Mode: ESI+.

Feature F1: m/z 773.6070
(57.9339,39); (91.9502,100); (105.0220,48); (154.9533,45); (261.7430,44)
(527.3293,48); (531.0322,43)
Best ion formula, uncertain: C46H86KO6+. This ion alone may not settle the call. Much of the strong signal is not assigned to this ion. RT = 1150 s Collision energy 27.5.

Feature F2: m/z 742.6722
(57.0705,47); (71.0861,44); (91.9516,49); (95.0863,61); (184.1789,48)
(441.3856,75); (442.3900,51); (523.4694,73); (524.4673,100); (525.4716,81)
Tentative formulas, best first: C48H88NO4+, score 0.62. The first would be C48H84O4 as [M+NH4]+. Under C48H88NO4+: main product ions: 525.4716 C36H61O2+, 524.4673 C32H62NO4+, 523.4694 C33H63O4+, 442.3900 C26H52NO4+, 95.0863 C7H11+, 71.0861 C5H11+, 57.0705 C4H9+. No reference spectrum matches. RT = 1123 s Collision energy 27.5.

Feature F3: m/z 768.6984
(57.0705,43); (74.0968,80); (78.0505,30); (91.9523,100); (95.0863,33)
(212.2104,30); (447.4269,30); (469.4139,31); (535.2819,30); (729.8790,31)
Small ions: 95.0863 C7H11+, 74.0968 C4H12N+, 57.0705 C4H9+. Formula: undetermined. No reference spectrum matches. RT = 1126 s Collision energy 27.5.

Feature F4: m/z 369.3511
(91.9522,38); (93.0703,21) <C7H9+>; (94.8890,22); (109.1021,21) <C8H13+>; (114.9190,19)
(147.1180,27) <C11H15+>; (243.2105,27) <C18H27+ loss of C9H18>; (369.3526,100) <C27H45+ precursor>
Composition C27H45+; not identified further. Class: Steroids and steroid derivatives. This scan alone may not settle the call. (p = 0.98). RT = 1904 s Collision energy 27.5.

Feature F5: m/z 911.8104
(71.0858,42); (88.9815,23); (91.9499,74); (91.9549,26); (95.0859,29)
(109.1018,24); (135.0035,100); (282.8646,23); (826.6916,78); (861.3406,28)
Best ion formula, uncertain: C55H108NO8+. What was isolated is the M+1 isotope of that ion. RT = 1210 s Collision energy 27.5.

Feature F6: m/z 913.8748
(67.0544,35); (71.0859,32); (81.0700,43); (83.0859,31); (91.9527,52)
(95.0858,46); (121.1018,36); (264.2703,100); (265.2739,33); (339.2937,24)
Small ions: 121.1018 C9H13+, 95.0858 C7H11+, 83.0859 C6H11+, 81.0700 C6H9+, 71.0859 C5H11+, 67.0544 C5H7+. Formula: undetermined. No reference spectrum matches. The spectrum may be mixed. RT = 1259 s Collision energy 27.5.

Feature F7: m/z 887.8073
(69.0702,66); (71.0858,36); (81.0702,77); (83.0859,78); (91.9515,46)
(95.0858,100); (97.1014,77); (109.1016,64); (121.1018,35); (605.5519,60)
Small ions: 121.1018 C9H13+, 109.1016 C8H13+, 97.1014 C7H13+, 95.0858 C7H11+, 83.0859 C6H11+, 81.0702 C6H9+, 71.0858 C5H11+, 69.0702 C5H9+. Formula: undetermined. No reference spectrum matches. RT = 1281 s Collision energy 27.5.

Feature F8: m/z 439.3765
(57.0704,100) <C4H9+>; (67.0546,19) <C5H7+>; (71.0858,71) <C5H11+>; (81.0702,34) <C6H9+>; (83.0858,34) <C6H11+>
(85.1015,63) <C6H13+>; (95.0859,98) <C7H11+>; (109.1016,78) <C8H13+>; (183.1750,74) <C12H23O+>; (439.3797,63) <C27H51O4+ precursor>
Composition C27H51O4+; not identified further. (p = 0.99). RT = 1175 s Collision energy 27.5.

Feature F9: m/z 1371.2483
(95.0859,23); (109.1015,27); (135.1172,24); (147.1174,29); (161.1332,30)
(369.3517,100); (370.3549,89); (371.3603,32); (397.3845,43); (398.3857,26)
Small ions: 161.1332 C12H17+, 147.1174 C11H15+, 135.1172 C10H15+, 109.1015 C8H13+, 95.0859 C7H11+. Formula: undetermined. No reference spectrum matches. RT = 1304 s Collision energy 27.5.

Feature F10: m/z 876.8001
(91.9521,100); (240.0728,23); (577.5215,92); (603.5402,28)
Best ion formula, uncertain: C55H106NO6+. Much of the strong signal is not assigned to this ion. RT = 2072 s Collision energy 27.5.

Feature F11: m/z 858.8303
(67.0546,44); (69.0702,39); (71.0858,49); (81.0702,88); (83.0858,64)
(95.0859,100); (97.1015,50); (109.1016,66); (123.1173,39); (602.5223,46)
Small ions: 123.1173 C9H15+, 109.1016 C8H13+, 97.1015 C7H13+, 95.0859 C7H11+, 83.0858 C6H11+, 81.0702 C6H9+, 71.0858 C5H11+, 69.0702 C5H9+, 67.0546 C5H7+. Formula: undetermined. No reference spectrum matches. The spectrum may be mixed. RT = 1245 s Collision energy 27.5.

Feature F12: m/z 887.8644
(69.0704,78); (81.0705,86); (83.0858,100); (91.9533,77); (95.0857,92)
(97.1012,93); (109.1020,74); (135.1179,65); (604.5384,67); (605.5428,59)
Small ions: 135.1179 C10H15+, 109.1020 C8H13+, 97.1012 C7H13+, 95.0857 C7H11+, 83.0858 C6H11+, 81.0705 C6H9+, 69.0704 C5H9+. Formula: undetermined. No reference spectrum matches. The spectrum may be mixed. RT = 1259 s Collision energy 27.5.

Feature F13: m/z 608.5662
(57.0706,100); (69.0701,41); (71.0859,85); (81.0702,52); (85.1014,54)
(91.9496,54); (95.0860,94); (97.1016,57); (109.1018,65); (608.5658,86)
Small ions: 109.1018 C8H13+, 97.1016 C7H13+, 95.0860 C7H11+, 85.1014 C6H13+, 81.0702 C6H9+, 71.0859 C5H11+, 69.0701 C5H9+, 57.0706 C4H9+. Tentative formulas, best first: C38H74NO4+, score 0.15. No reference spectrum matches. RT = 1286 s Collision energy 27.5.

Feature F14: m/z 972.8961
(69.0701,27) <C5H9+>; (81.0701,30) <C6H9+>; (83.0858,24) <C6H11+>; (91.9537,76); (95.0858,30) <C7H11+>
(97.1013,49) <C7H13+>; (109.1017,28) <C8H13+>; (532.8911,26); (673.6154,100) <C44H81O4+>; (780.4254,26)
Best ion formula, uncertain: C62H118NO6+. RT = 1311 s Collision energy 27.5.

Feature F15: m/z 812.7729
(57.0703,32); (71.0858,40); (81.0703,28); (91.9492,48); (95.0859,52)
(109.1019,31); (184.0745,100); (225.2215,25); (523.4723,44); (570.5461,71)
Small ions: 109.1019 C8H13+, 95.0859 C7H11+, 81.0703 C6H9+, 71.0858 C5H11+, 57.0703 C4H9+. Formula: undetermined. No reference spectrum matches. RT = 1246 s Collision energy 27.5.

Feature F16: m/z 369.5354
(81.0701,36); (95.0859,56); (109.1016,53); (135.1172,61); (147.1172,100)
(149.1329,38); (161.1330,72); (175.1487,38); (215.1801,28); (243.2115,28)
Small ions: 161.1330 C12H17+, 149.1329 C11H17+, 147.1172 C11H15+, 135.1172 C10H15+, 109.1016 C8H13+, 95.0859 C7H11+, 81.0701 C6H9+. Formula: undetermined. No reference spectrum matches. The spectrum may be mixed. RT = 1292 s Collision energy 27.5.

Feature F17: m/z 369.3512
(91.9525,18); (95.0861,12) <C7H11+>; (109.1020,21) <C8H13+>; (122.0716,11); (135.1178,18) <C10H15+>
(147.1178,27) <C11H15+>; (161.1338,24) <C12H17+>; (189.1658,13) <C14H21+ loss of C13H24>; (203.1819,13); (369.3534,100) <C27H45+ precursor>
Best ion formula, uncertain: C27H45+. (p = 0.81). RT = 1080 s Collision energy 27.5.
Structure candidates, most likely first: CC(C)=CCCC(C)C1CCC2C3CC=C4CCCCC4(C)C3CCC12C as [M+H]+, p=0.11; Cholesterol, CC(C)CCCC(C)C1CCC2C3CC=C4CC(O)CCC4(C)C3CCC12C as [M+H-H2O]+, p=0.08; C=CC(C(C)C)C(C)C1CCC2C3CC=C4CCCCC4(C)C3CCC12C as [M+H]+, p=0.05; not listed, p=0.76

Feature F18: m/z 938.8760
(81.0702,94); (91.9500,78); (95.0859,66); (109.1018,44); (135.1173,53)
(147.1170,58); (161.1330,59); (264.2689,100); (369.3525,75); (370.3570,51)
Small ions: 161.1330 C12H17+, 135.1173 C10H15+, 109.1018 C8H13+, 95.0859 C7H11+, 81.0702 C6H9+. Formula: undetermined. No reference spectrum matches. RT = 1265 s Collision energy 27.5.

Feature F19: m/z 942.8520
(81.0702,83) <C6H9+>; (83.0858,65) <C6H11+>; (91.9542,56); (95.0860,100) <C7H11+>; (97.1015,52) <C7H13+>
(109.1015,82) <C8H13+>; (121.1011,68) <C9H13+>; (135.1173,48) <C10H15+>; (617.5452,48); (643.5636,95) <C42H75O4+>
Best ion formula, uncertain: C60H112NO6+. (p = 0.81). RT = 1278 s Collision energy 27.5.

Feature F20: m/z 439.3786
(57.0704,98) <C4H9+>; (71.0859,95) <C5H11+>; (81.0703,51) <C6H9+>; (83.0858,52) <C6H11+>; (85.1015,100) <C6H13+>
(91.9533,45); (95.0858,98) <C7H11+>; (109.1017,81) <C8H13+>; (183.1752,60) <C12H23O+>; (439.3785,95) <C27H51O4+ precursor>
Ion C27H51O4+, likely [M+H-H2O]+ of C27H52O5; structure open. Class: Glycerolipids. (p = 0.90). RT = 1023 s Collision energy 27.5.

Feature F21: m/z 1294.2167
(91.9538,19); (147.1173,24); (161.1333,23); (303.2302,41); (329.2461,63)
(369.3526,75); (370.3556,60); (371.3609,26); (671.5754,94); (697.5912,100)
Small ions: 161.1333 C12H17+, 147.1173 C11H15+. Formula: undetermined. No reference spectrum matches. The spectrum may be mixed. RT = 1305 s Collision energy 27.5.

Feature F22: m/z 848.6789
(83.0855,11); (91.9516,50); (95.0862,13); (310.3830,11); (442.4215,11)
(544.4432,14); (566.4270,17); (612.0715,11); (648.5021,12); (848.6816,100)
Composition C53H92NaO6+; not identified further. What was isolated is the M+1 isotope of that ion. RT = 1168 s Collision energy 27.5.

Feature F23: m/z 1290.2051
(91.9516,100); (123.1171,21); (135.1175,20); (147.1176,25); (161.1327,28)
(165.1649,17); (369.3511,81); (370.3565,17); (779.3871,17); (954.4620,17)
Small ions: 165.1649 C12H21+, 147.1176 C11H15+, 135.1175 C10H15+, 123.1171 C9H15+. Formula: undetermined. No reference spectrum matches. RT = 1327 s Collision energy 27.5.

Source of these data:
Sample origin: Mus musculus
Instrument: Thermo Q Exactive Orbitrap
Medium: linoleic acid-enriched diet
Material: blood plasma
Treatment: dimethyl fumarate
Sample metadata: diet: LA; chromatography: Reversed phase; Thermo Acclaim C30 (150 x 2.1mm,3um); sample source: Plasma
Data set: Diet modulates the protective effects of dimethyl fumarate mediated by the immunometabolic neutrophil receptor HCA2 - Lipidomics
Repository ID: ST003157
